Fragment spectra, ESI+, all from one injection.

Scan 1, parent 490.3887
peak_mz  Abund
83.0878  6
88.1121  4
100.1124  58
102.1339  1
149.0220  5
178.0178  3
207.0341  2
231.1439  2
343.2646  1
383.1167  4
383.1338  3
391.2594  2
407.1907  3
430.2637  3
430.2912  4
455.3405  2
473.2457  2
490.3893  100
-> Ion C30H52NO4+, likely [M+H]+ of C30H51NO4; structure open. A better scan would help confirm this. Observed at 3.0 min.
Peaks:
m/z 490.3893 C30H52NO4+ precursor
m/z 149.0220 C8H5O3+
m/z 100.1124 C6H14N+
m/z 88.1121 C5H14N+

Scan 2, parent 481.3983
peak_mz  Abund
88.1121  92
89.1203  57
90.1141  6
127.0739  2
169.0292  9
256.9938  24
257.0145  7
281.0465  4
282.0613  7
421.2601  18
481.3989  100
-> Ion formula probably C28H53N2O4+. This ion alone may not settle the call. Observed at 3.4 min.

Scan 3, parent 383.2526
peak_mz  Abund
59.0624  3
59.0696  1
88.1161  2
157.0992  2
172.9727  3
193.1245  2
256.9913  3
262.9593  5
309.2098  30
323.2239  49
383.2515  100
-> Unknown. Observed at 3.2 min.

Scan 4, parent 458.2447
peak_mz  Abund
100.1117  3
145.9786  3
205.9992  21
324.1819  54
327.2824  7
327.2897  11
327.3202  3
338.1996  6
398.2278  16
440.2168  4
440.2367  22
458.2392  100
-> Precursor loses H2O to 440.2367, C2H4O2 to 398.2278. Small ions: 100.1117 C6H14N+. Observed at 3.2 min.

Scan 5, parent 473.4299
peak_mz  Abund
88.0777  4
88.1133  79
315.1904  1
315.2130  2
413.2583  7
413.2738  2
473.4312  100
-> Formula candidates: C27H57N2O4+, score 0.20. Small ions: 88.1133 C5H14N+. Observed at 3.0 min.

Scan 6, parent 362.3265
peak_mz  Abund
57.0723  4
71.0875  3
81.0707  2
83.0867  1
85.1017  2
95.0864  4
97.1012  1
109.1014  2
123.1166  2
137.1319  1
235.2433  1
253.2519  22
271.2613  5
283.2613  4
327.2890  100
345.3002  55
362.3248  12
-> Probably MG 17:0, C20H40O4, as [M+NH4]+. Observed at 3.1 min.
Peaks:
m/z 362.3248 C20H44NO4+ precursor
m/z 345.3002 C20H41O4+ (loss of NH3)
m/z 327.2890 C20H39O3+ (loss of H2O + NH3)
m/z 271.2613 C17H35O2+ (loss of C3H9NO2)
m/z 253.2519 C17H33O+

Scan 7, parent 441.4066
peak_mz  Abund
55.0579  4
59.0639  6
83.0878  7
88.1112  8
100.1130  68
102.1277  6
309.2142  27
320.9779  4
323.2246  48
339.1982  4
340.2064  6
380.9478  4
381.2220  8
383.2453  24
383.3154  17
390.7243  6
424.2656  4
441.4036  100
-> Small ions: 102.1277 C6H16N+, 100.1130 C6H14N+, 88.1112 C5H14N+. Observed at 3.1 min.

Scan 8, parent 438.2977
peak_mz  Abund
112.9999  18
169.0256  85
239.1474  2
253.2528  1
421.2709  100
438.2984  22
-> Formula candidates: C21H45NO6P+, score 0.67. Under C21H45NO6P+: fragment formulas: 421.2709 C21H42O6P+, 169.0256 C4H10O5P+, 112.9999 CH6O4P+. Precursor loses NH3 to 421.2709. Observed at 3.3 min.

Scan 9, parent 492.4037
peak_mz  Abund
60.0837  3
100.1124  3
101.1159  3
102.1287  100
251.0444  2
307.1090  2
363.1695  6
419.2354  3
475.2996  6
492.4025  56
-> Ion formula probably C30H54NO4+. A better scan would help confirm this. Observed at 3.5 min.

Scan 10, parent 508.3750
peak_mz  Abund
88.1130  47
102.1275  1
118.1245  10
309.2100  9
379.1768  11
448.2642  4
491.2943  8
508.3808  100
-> Ion formula probably C26H55NO6P+. A better scan would help confirm this. Observed at 3.0 min.
Candidates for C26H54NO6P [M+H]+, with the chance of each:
CCCCCCCCCCCCCCCCCC1OCC(COP(=O)([O-])OCC[N+](C)(C)C)O1: 9%
2-acetyloxynonadecyl 2-(trimethylazaniumyl)ethyl phosphate, CCCCCCCCCCCCCCCCCC(COP(=O)([O-])OCC[N+](C)(C)C)OC(C)=O: 3%
none of these: 88%
Peaks:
m/z 508.3808 C26H55NO6P+ precursor
m/z 88.1130 C5H14N+

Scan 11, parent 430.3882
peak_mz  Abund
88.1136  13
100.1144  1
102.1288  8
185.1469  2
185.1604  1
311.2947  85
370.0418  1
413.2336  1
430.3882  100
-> Ion formula probably C25H52NO4+. A better scan would help confirm this. Observed at 2.9 min.
Peaks:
m/z 430.3882 C25H52NO4+ precursor
m/z 311.2947 C20H39O2+
m/z 102.1288 C6H16N+
m/z 88.1136 C5H14N+

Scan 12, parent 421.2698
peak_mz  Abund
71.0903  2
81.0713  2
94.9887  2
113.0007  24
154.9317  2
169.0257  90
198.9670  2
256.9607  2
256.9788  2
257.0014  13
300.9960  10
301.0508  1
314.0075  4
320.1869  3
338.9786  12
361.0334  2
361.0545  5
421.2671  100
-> Formula candidates: C21H42O6P+, score 0.22. Observed at 3.2 min.

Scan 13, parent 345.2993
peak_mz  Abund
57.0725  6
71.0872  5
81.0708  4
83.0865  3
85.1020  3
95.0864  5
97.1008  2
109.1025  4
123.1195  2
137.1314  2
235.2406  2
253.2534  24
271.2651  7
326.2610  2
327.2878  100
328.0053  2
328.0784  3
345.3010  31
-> A weak lead: MG 17:0, C20H40O4, [M+H]+. Observed at 3.2 min.
Peaks:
m/z 345.3010 C20H41O4+ precursor
m/z 327.2878 C20H39O3+ (loss of H2O)
m/z 271.2651 C17H35O2+ (loss of C3H6O2)
m/z 253.2534 C17H33O+ (loss of C3H8O3)
m/z 95.0864 C7H11+
m/z 71.0872 C5H11+

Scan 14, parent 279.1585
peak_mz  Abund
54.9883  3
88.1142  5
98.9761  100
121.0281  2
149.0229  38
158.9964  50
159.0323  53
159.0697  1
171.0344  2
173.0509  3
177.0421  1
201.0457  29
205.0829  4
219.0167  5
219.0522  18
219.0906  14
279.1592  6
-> Reads as calcium adduct ion (CaC10H27N2O4+). Observed at 3.8 min.

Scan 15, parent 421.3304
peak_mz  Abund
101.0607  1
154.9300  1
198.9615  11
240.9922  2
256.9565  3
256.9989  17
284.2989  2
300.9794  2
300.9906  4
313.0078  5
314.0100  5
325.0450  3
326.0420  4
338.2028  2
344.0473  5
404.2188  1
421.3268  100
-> Ion formula probably C24H46NaO4+. This ion alone may not settle the call. Observed at 3.8 min.

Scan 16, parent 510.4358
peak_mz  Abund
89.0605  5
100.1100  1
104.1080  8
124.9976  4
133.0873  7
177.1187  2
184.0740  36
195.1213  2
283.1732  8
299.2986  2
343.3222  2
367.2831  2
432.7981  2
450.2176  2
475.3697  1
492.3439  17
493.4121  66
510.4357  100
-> Precursor loses NH3 to 493.4121. Small ions: 104.1080 C5H14NO+, 89.0605 C4H9O2+. Observed at 3.0 min.

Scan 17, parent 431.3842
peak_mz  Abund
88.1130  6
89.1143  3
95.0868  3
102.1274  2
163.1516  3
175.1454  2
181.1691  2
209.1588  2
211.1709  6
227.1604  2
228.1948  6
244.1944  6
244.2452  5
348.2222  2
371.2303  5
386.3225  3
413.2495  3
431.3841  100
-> Small ions: 102.1274 C6H16N+, 95.0868 C7H11+, 88.1130 C5H14N+. Observed at 3.3 min.

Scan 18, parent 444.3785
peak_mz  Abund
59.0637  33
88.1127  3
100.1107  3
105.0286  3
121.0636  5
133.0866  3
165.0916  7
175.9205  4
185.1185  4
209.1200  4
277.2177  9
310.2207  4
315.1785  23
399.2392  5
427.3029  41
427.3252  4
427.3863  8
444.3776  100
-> Small ions: 100.1107 C6H14N+, 88.1127 C5H14N+. Observed at 3.3 min.

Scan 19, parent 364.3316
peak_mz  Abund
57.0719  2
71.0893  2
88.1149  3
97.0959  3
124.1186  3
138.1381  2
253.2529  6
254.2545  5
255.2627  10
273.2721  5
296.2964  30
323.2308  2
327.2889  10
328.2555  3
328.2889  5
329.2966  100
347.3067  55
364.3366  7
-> Ion formula probably C20H47NO2P+. This ion alone may not settle the call. Observed at 3.2 min.
Peaks:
m/z 364.3366 C20H47NO2P+ precursor
m/z 347.3067 C20H44O2P+ (loss of NH3)

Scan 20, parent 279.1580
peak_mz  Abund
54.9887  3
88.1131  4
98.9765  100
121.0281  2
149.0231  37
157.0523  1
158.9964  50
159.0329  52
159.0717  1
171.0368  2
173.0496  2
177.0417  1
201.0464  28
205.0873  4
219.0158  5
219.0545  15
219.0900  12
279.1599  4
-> Ion formula probably C16H23O4+. Possibly formed in the source. Some main peaks are unassigned, so the spectrum may be mixed. Observed at 3.4 min.

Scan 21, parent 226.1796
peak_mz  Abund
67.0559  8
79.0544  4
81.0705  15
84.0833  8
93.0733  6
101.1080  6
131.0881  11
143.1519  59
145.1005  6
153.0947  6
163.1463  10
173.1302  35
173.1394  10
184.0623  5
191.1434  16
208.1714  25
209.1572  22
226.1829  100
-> Precursor loses H2O + NH3 to 191.1434. Small ions: 81.0705 C6H9+, 79.0544 C6H7+. Observed at 3.0 min.

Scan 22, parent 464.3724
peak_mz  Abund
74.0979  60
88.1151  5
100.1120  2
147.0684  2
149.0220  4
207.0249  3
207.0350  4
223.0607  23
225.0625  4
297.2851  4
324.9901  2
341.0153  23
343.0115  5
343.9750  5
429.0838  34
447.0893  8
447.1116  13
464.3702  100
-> Ion formula probably C28H50NO4+. A better scan would help confirm this. Observed at 3.4 min.

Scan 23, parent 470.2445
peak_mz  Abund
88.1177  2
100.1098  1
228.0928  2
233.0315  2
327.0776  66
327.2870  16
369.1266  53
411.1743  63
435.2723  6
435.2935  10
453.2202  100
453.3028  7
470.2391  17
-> Ion C27H37NO4P+, likely [M+NH4]+ of C27H33O4P; structure open. Observed at 3.1 min.
Candidates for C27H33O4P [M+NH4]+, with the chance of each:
Tris(4-isopropylphenyl) phosphate, CC(C)c1ccc(OP(=O)(Oc2ccc(C(C)C)cc2)Oc2ccc(C(C)C)cc2)cc1: 30%
Tris(2-isopropylphenyl) phosphate, CC(C)c1ccccc1OP(=O)(Oc1ccccc1C(C)C)Oc1ccccc1C(C)C: 20%
tris(3-propan-2-ylphenyl) phosphate, CC(C)c1cccc(OP(=O)(Oc2cccc(C(C)C)c2)Oc2cccc(C(C)C)c2)c1: 6%
none of these: 44%
Peaks:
m/z 453.2202 C27H34O4P+ (loss of NH3)
m/z 411.1743 C24H28O4P+ (loss of C3H9N)
m/z 369.1266 C21H22O4P+
m/z 327.0776 C18H16O4P+

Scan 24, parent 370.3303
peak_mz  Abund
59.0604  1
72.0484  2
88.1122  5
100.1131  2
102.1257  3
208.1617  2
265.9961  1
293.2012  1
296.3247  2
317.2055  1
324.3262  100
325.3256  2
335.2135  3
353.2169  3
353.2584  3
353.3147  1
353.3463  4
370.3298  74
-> Ion C22H44NO3+, likely [M+H]+ of C22H43NO3; structure open. A better scan would help confirm this. Observed at 4.1 min.
Peaks:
m/z 370.3298 C22H44NO3+ precursor
m/z 324.3262 C21H42NO+ (loss of CH2O2)
m/z 88.1122 C5H14N+

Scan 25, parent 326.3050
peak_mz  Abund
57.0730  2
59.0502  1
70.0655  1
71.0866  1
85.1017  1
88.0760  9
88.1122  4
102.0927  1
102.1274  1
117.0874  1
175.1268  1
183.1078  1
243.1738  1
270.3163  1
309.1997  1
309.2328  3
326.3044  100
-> Ion C20H40NO2+, likely [M+H]+ of C20H39NO2; structure open. Observed at 3.0 min.
Candidates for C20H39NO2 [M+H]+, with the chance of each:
1-morpholin-4-ylhexadecan-1-one, CCCCCCCCCCCCCCCC(=O)N1CCOCC1: 19%
none of these: 81%
Peaks:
m/z 326.3044 C20H40NO2+ precursor
m/z 270.3163 C18H40N+ (loss of C2O2)
m/z 102.1274 C6H16N+
m/z 102.0927 C5H12NO+
m/z 88.1122 C5H14N+
m/z 88.0760 C4H10NO+
m/z 85.1017 C6H13+
m/z 71.0866 C5H11+
m/z 70.0655 C4H8N+
m/z 59.0502 C3H7O+

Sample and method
Run type: standard
Material: lipid standards
Study: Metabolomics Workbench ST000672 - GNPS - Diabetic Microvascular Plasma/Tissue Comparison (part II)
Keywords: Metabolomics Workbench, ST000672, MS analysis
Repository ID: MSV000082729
